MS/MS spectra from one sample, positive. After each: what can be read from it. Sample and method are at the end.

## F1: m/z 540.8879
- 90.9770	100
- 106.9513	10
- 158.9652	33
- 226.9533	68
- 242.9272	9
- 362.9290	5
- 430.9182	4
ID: Likely inorganic or metal-containing ion. Estimated probability 0.65.

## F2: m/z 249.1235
- 57.0707	9 = C4H9+
- 70.0657	71 = C4H8N+
- 72.0814	27 = C4H10N+
- 84.0448	4 = C4H6NO+
- 84.0814	29 = C5H10N+
- 84.9604	69
- 86.0970	100 = C5H12N+
- 89.0604	10
- 110.0721	4
- 116.0715	5 = C5H10NO2+
- 120.0816	16 = C8H10N+
- 129.1031	10 = C6H13N2O+
- 133.0870	5
- 136.0767	3
ID: Tentative composition C13H17N2O3+. Estimated probability 0.64.

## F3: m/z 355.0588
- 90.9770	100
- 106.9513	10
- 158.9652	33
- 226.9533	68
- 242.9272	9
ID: Likely inorganic or metal-containing ion. Estimated probability 0.65.

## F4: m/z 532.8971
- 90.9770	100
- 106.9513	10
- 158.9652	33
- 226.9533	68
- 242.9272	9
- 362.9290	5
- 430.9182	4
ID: Likely inorganic or metal-containing ion. Estimated probability 0.80.

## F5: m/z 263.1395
- 70.0656	100 = C4H8N+
- 84.0815	33 = C5H10N+
- 110.0717	4
- 116.0716	5 = C5H10NO2+
- 120.0816	26 = C8H10N+
- 129.1032	12 = C6H13N2O+
ID: [M+H]+ of C14H18N2O3; probably Prolylyphenylalanine, O=C(O)C(Cc1ccccc1)NC(=O)C1CCCN1 or a near isomer. Likely class: Carboxylic acids and derivatives. Estimated probability 0.73.
Structure candidates for C14H18N2O3 [M+H]+, most likely first: 73% Prolylyphenylalanine, O=C(O)C(Cc1ccccc1)NC(=O)C1CCCN1 | 27% none of these

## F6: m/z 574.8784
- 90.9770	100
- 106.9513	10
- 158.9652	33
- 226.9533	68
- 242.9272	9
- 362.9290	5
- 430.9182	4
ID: Likely inorganic or metal-containing ion. Estimated probability 0.80.

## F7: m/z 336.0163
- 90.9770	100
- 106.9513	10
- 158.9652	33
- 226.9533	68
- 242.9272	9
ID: Likely inorganic or metal-containing ion. Estimated probability 0.65.

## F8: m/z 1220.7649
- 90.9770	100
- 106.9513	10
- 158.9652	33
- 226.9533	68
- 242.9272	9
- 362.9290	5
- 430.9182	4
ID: Probably not a sample metabolite as such: salt cluster ion, C16H4N2O22F21Na9K+. Estimated probability 0.82.
